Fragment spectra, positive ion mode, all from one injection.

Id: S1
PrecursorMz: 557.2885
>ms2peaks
[148.0086:100] [C4H6NO3S+]
[557.2904:84] [precursor]
[554.2490:61]
[192.1064:36] [C8H18NO2S+]
[555.2493:34]
[498.2144:29] [C22H37NNaO8S+ (C3H9N lost)]
[373.2025:25]
[396.1849:18] [C18H31NNaO5S+]
[288.1984:17]
[305.1868:15]
[428.2083:15]
[144.1067:10]
[499.2145:9] [C21H36N2NaO8S+ (C4H10 lost)]
[536.2359:9]
END
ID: Likely formula C25H46N2O8S ([M+Na]+, ion C25H46N2NaO8S+). This ion alone may not settle the call. tR 279 s.

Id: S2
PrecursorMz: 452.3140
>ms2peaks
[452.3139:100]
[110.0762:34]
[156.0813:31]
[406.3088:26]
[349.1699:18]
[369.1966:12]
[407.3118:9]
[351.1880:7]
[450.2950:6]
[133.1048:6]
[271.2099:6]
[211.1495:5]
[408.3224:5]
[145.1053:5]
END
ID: Best ion formula, uncertain: C24H42N3O5+. tR 279 s.

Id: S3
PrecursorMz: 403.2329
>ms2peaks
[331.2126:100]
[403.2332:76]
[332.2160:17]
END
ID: Likely formula C18H36O8 ([M+Na]+, ion C18H36NaO8+). tR 266 s.
Candidates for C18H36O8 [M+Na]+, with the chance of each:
- CC(O)COC(C)COC(C)COC(C)COC(C)COCCC(=O)O (30%)
- CCC(C)COCCOCCOCCOCCOCCOCCC(=O)O (12%)
- CC(O)COC(C)COC(C)COC(C)COC(C)COC(C)C(=O)O (in silico) (3%)
- something else (55%)

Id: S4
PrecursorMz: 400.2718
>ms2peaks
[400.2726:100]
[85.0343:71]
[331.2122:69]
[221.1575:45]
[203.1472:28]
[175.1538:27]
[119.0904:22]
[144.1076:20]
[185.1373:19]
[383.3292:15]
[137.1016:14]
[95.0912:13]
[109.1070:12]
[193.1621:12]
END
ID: Composition C21H38NO6+; not identified further. Some main peaks are unassigned, so the spectrum may be mixed. tR 282 s.

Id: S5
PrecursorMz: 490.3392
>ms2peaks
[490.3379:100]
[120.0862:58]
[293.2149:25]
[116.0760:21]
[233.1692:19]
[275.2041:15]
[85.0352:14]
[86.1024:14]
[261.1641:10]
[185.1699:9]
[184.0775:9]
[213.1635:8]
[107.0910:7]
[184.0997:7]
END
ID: No confident formula. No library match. tR 260 s.

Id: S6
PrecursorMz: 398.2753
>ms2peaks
[331.2117:100] [C17H31O6+ (CH9NO2 lost)]
[131.0755:20]
[329.1950:10]
[396.2464:8]
[85.0348:7]
[381.3104:7]
[396.2794:5]
[109.1070:5]
[379.2469:5]
[95.0914:5]
[161.1357:5]
[361.2867:5]
[145.1050:5]
[364.2829:4]
END
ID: Likely formula C18H36O8 ([M+NH4]+, ion C18H40NO8+). This ion alone may not settle the call. tR 270 s.

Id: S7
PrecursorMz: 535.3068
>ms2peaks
[535.3072:100] [precursor]
[410.2932:62]
[126.0269:27]
[249.1886:26]
[411.2963:16]
[144.1068:12]
[409.3065:10] [C23H41N2O4+]
[463.2901:9] [C22H43N2O6S+ (C3H4O2 lost)]
[148.0093:9]
[85.0343:8]
[121.1067:8]
[250.1931:6]
[231.1778:6]
[374.2045:6] [C18H32NO5S+]
END
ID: Best ion formula, uncertain: C25H47N2O8S+. tR 279 s.
Candidates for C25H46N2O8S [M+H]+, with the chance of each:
- C[N+](C)(C)CC(CC(=O)[O-])OC(=O)CCCCCCCC=CCCCCCC(=O)NCCS(=O)(=O)O (in silico) (22%)
- something else (78%)

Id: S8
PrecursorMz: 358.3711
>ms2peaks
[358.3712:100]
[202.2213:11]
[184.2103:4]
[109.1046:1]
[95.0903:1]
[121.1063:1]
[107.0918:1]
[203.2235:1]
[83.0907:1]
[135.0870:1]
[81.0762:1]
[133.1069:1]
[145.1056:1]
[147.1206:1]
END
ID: Composition C22H48NO2+; not identified further. This scan alone may not settle the call. tR 283 s.

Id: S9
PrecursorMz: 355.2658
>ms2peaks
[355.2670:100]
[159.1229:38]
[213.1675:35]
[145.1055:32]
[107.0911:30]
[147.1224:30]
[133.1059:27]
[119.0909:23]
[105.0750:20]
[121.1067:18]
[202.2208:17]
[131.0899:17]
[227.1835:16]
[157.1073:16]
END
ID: Composition C24H35O2+; not identified further. This scan alone may not settle the call. Some main peaks are unassigned, so the spectrum may be mixed. tR 285 s.

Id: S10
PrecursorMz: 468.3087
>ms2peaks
[156.0818:100] [C11H10N+]
[468.3097:84] [precursor]
[110.0766:65]
[422.3040:16] [C23H40N3O4+ (CH2O2 lost)]
[466.2941:8]
[157.0851:8]
[423.3064:7]
[180.1078:7]
[111.0796:6]
[86.1016:5]
[109.1054:4]
[344.1791:4]
[385.0363:4]
[147.1205:4]
END
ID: Likely formula C24H41N3O6 ([M+H]+, ion C24H42N3O6+). This scan alone may not settle the call. tR 260 s.

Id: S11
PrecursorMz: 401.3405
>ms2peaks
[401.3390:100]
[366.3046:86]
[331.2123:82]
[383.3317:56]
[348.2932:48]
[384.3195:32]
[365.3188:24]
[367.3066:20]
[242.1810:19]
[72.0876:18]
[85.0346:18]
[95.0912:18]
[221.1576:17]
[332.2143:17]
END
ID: Likely formula C22H44N2O4 ([M+H]+, ion C22H45N2O4+). tR 284 s.

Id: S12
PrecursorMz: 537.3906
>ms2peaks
[537.3922:100] [precursor]
[483.3609:57] [C30H47N2O3+ (3 H2O lost)]
[501.3710:44] [C30H49N2O4+ (2 H2O lost)]
[147.1182:31] [C11H15+]
[519.3795:29] [C30H51N2O5+ (H2O lost)]
[337.2565:24]
[484.3670:16]
[502.3723:13]
[129.1066:12]
[520.3835:12]
[535.3195:11]
[130.0902:11]
[319.2462:10]
[148.0085:8]
END
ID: Composition C30H53N2O6+; not identified further. This scan alone may not settle the call. tR 273 s.
Candidates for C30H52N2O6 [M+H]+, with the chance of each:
- Lys-CA, CC(CCC(=O)NC(CCCCN)C(=O)O)C1CCC2C3C(O)CC4CC(O)CCC4(C)C3CC(O)C12C (18%)
- CC(CCC(=O)C(N)(CCCCN)C(=O)O)C1CCC2C3C(O)CC4CC(O)CCC4(C)C3CC(O)C12C (5%)
- something else (77%)

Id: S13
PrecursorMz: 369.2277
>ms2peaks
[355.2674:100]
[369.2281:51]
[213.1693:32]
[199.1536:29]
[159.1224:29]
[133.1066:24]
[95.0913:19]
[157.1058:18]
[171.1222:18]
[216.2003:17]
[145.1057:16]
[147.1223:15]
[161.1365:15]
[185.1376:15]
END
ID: Composition C18H34NaO6+; not identified further. This ion alone may not settle the call. Some main peaks are unassigned, so the spectrum may be mixed. tR 287 s.

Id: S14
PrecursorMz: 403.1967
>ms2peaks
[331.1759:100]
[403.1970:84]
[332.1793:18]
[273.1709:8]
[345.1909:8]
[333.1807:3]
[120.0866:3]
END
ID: No confident formula. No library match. tR 256 s.

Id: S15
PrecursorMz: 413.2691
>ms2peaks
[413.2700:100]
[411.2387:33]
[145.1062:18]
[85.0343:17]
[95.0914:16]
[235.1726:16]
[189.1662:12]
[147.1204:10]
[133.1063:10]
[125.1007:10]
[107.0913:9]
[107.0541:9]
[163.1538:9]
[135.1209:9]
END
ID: Best ion formula, uncertain: C24H38NaO4+. This scan alone may not settle the call. tR 286 s.

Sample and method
Sample origin: Mus musculus
MS platform: impact
Run details: time: day 0 post-infection; treatment: uninfected control; latitude and longitude as deposited: 32.84 N, 117.26 W; extract: 50% methanol; material: feces; health: healthy; method: LC-MS C18 positive ESI, maXis Impact; infection phase: pre
